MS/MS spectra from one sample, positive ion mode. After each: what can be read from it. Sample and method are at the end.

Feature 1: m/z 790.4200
+++ over 33%: 229.155 [C11H21N2O3+], 286.174, 383.230
++ 8 to 33%: 120.086, 136.074, 155.080, 230.162 [C9H20N5O2+], 233.131, 245.129 [C14H17N2O2+], 261.121, 384.229, 408.199, 530.296, 790.410 [precursor]
+ up to 8%: 70.068, 86.094, 132.109, 147.045 [C9H7O2+], 156.085, 183.146, 215.130, 217.136 [C13H17N2O+], 252.138, 270.152, 271.142, 302.153, 318.161, 337.214, 361.818, 365.222, 390.173, 393.210, 399.939, 409.191, 436.272, 627.352
Call: Tentatively CCC(C)C(NC(=O)C1CCCN1C(=O)CNC(=O)C1CCCN1C(=O)C(Cc1ccccc1)NC(=O)C1CCCN1C(=O)C(N)Cc1ccc(O)cc1)C(=O)O or a related isomer (C41H55N7O9, [M+H]+). tR 177 s.
Ranked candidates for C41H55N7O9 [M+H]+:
  CCC(C)C(NC(=O)C1CCCN1C(=O)CNC(=O)C1CCCN1C(=O)C(Cc1ccccc1)NC(=O)C1CCCN1C(=O)C(N)Cc1ccc(O)cc1)C(=O)O, p=68%
  not listed, p=32%

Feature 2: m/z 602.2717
+++ over 33%: 217.135, 245.133
++ 8 to 33%: 116.069, 120.079 [C8H10N+], 167.087, 215.086, 218.141, 263.137, 340.137, 342.135, 360.186, 433.878
+ up to 8%: 145.104 [C8H17S+], 155.076, 195.075 [C9H11N2O3+], 225.066, 230.157 [C12H24NOS+], 233.171, 237.081, 242.094, 243.071, 244.096, 246.136, 257.091, 268.079, 269.123, 341.158, 362.195, 407.200, 413.204, 440.329, 459.193, 489.944, 493.166, 553.261 [C29H37N4O7+ (loss of H3NS)], 564.277
Call: Best ion formula, uncertain: C29H40N5O7S+. This scan alone may not settle the call. tR 179 s.
Ranked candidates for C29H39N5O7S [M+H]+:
  CSCCC(NC(=O)C1CCC(=O)N1)C(=O)N1CCCC1C(=O)NC(Cc1ccccc1)C(=O)N1CCCC1C(=O)O (in silico), p=14%
  not listed, p=86%

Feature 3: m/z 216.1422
+++ over 33%: 159.070, 216.141 [precursor]
++ 8 to 33%: 130.065 [C9H8N+ (loss of C5H10O)], 172.076 [C11H10NO+ (loss of C3H8)]
+ up to 8%: 158.063, 160.075, 168.078, 173.088, 183.068, 214.118
Call: C14H18NO+; most likely C14H17NO as [M+H]+. No structure assigned. Likely class: Quinolines and derivatives. tR 195 s.
Ranked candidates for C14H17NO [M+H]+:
  Pseudane V, CCCCCc1cc(=O)c2ccccc2[nH]1, p=7%
  2-pentylquinolin-8-ol, CCCCCc1ccc2cccc(O)c2n1, p=3%
  not listed, p=90%

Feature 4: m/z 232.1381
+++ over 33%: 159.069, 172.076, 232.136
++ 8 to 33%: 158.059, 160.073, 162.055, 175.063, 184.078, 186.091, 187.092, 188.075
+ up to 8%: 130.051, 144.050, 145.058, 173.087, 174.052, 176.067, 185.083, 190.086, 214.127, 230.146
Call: Probably not a sample metabolite as such: calcium adduct ion, CaC13H22N+. tR 204 s.

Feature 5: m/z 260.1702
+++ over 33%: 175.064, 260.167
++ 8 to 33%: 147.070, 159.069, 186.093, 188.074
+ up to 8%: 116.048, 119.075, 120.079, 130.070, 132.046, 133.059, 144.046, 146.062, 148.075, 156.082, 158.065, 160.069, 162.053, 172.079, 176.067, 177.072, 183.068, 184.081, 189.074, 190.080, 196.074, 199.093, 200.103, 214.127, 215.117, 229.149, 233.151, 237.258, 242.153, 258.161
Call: Probably not a sample metabolite as such: calcium adduct ion, CaC15H26N+. tR 208 s.

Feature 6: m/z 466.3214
+++ over 33%: 227.149, 319.250, 337.254, 338.259, 412.289 [C26H38NO3+ (loss of 3 H2O)], 413.291
++ 8 to 33%: 76.038, 95.085 [C7H11+], 131.085 [C10H11+], 146.058, 149.132 [C11H17+], 157.102 [C12H13+], 158.092, 159.119 [C12H15+], 171.117 [C13H15+], 177.131, 199.150 [C15H19+], 200.157, 203.144 [C14H19O+], 209.129, 211.151, 213.165 [C16H21+], 223.158, 225.166 [C17H21+], 237.167, 241.180 [C14H25O3+], 242.168, 243.180, 245.189 [C17H25O+], 250.145 [C14H20NO3+], 251.174, 295.211 [C14H31O6+ (loss of C12H13N)], 320.254, 339.264, 414.293, 430.314
Call: Best ion formula, uncertain: C26H44NO6+. tR 214 s.

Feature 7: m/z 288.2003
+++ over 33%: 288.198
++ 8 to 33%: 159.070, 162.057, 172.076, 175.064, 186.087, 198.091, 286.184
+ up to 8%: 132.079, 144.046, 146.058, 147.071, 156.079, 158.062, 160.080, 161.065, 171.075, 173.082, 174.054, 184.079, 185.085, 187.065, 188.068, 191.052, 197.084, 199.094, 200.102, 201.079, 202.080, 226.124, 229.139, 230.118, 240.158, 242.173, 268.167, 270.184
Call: Composition C18H26NO2+; not identified further. tR 241 s.

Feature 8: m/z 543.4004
+++ over 33%: 272.204 [C18H26NO+]
++ 8 to 33%: 270.188 [C18H24NO+], 273.207
+ up to 8%: 271.190
Call: Best ion formula, uncertain: C36H51N2O2+. tR 270 s.

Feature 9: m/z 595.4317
+++ over 33%: 298.217 [C20H28NO+]
++ 8 to 33%: 296.193, 299.224, 310.179 [C20H24NO2+]
+ up to 8%: 159.070, 172.077 [C11H10NO+], 203.025, 214.109, 218.035, 245.108, 284.201 [C19H26NO+], 286.224, 290.206, 298.833, 300.703, 305.197, 308.153, 311.178, 312.233, 314.211 [C20H28NO2+], 373.146, 376.132, 419.094, 432.114
Call: Best ion formula, uncertain: C40H55N2O2+. This ion alone may not settle the call. tR 285 s.

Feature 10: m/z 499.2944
+++ over 33%: 329.158, 353.232, 354.228, 499.290 [precursor]
++ 8 to 33%: 169.049, 183.100, 211.133 [C12H19O3+], 355.228, 357.190
+ up to 8%: 153.129 [C10H17O+], 158.998, 187.062 [C8H11O5+], 188.061, 212.136, 227.108 [C15H15O2+], 288.212, 289.187, 301.090 [C11H18NaO8+ (loss of C13H26O)], 330.155, 331.163, 358.202, 359.264, 389.138, 432.193, 463.226, 497.276
Call: Tentatively CCCCCCCC(CC(=O)O)OC(=O)CC(CCCCC)OC1OC(C)C(O)C(O)C1O or a related isomer (C24H44O9, [M+Na]+). tR 287 s.
Ranked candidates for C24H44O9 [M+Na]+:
  CCCCCCCC(CC(=O)O)OC(=O)CC(CCCCC)OC1OC(C)C(O)C(O)C1O, p=14%
  CCCCCCCC(CC(=O)OC(CCCCC)CC(=O)O)OC1OC(C)C(O)C(O)C1O (in silico), p=5%
  not listed, p=81%

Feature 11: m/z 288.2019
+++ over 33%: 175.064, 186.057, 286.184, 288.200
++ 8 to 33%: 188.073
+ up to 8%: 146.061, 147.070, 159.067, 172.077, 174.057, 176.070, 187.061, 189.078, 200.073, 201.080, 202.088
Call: Probably not a sample metabolite as such: calcium adduct ion, CaC17H30N+. tR 291 s.

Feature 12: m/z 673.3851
+++ over 33%: 315.107, 381.263, 673.379 [precursor]
++ 8 to 33%: 211.132, 333.113, 357.185, 382.268, 503.246, 527.321, 528.327
+ up to 8%: 127.037, 129.061, 159.006, 167.030, 169.046 [C6H10NaO4+], 171.062, 172.152, 187.039, 205.020, 212.132, 229.062, 316.109, 329.136, 345.183, 363.251, 391.155, 409.159, 415.228, 457.209, 504.247, 505.234, 510.012, 529.331, 537.215, 595.342, 623.700
Call: Tentatively Rha-Rha-C10-C10, CCCCCCCC(CC(=O)O)OC(=O)CC(CCCCCCC)OC1OC(C)C(O)C(O)C1OC1OC(C)C(O)C(O)C1O or a related isomer (C32H58O13, [M+Na]+). tR 295 s.
Ranked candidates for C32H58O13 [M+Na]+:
  Rha-Rha-C10-C10, CCCCCCCC(CC(=O)O)OC(=O)CC(CCCCCCC)OC1OC(C)C(O)C(O)C1OC1OC(C)C(O)C(O)C1O, p=66%
  CCCCCCCC(CC(=O)O)OC(=O)CC(CCCCCCC)OC1OC(C)C(O)C(OC2OC(C)C(O)C(O)C2O)C1O, p=6%
  CCCCCCCC(CC(=O)O)OC(=O)CC(CCCCCCC)OC1(OC2OC(C)C(O)C(O)C2O)COC(C)C(O)C1O, p=5%
  CCCCCC(C)C(CC(=O)O)OC(=O)CC(OC1OC(C)C(O)C(O)C1OC1OC(C)C(O)C(O)C1O)C(C)CCCCC, p=4%
  not listed, p=19%

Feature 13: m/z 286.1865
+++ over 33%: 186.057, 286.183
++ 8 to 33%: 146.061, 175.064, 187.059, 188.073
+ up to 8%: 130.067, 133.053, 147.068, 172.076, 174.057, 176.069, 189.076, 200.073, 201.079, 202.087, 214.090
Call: Probably not a sample metabolite as such: calcium adduct ion, CaC17H28N+. tR 297 s.

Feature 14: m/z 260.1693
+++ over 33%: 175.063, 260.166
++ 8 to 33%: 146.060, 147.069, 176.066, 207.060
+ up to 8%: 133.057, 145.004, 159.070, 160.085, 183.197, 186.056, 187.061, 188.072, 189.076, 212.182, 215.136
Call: Probably not a sample metabolite as such: calcium adduct ion, CaC15H26N+. This scan alone may not settle the call. tR 297 s.

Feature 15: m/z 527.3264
+++ over 33%: 211.130 [C10H20NaO3+], 357.191, 381.262 [C20H38NaO5+ (loss of C6H10O4)]
++ 8 to 33%: 169.047 [C6H10NaO4+], 212.132, 329.160, 358.184, 382.266, 525.298
+ up to 8%: 153.129, 154.140, 158.989, 177.071, 187.059, 188.061, 191.133, 198.087, 213.130, 221.114, 225.113, 229.148, 253.117, 258.147, 281.134, 283.147, 300.236, 301.134, 379.248 [C20H36NaO5+ (loss of C6H12O4)], 383.258, 399.250, 415.217, 475.572
Call: [M+Na]+ of C26H48O9; probably Rha-C10-C10, CCCCCCCC(CC(=O)O)OC(=O)CC(CCCCCCC)OC1OC(C)C(O)C(O)C1O or a near isomer. tR 305 s.
Ranked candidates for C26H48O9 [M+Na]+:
  Rha-C10-C10, CCCCCCCC(CC(=O)O)OC(=O)CC(CCCCCCC)OC1OC(C)C(O)C(O)C1O, p=78%
  not listed, p=22%

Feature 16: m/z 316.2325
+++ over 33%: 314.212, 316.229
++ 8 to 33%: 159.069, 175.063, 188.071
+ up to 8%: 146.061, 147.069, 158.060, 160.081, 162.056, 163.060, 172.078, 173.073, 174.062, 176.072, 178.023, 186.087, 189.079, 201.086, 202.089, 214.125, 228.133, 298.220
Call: C20H30NO2+; most likely C20H29NO2 as [M+H]+. No structure assigned. tR 305 s.

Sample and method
Organism or sample type: Pseudomonas aeruginosa
Acquired on: microTOF LC
Extract: ethyl acetate/methanol
Strain: PA14
Genotype: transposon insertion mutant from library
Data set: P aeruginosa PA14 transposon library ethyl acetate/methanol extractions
Keywords: proteomics
Accession: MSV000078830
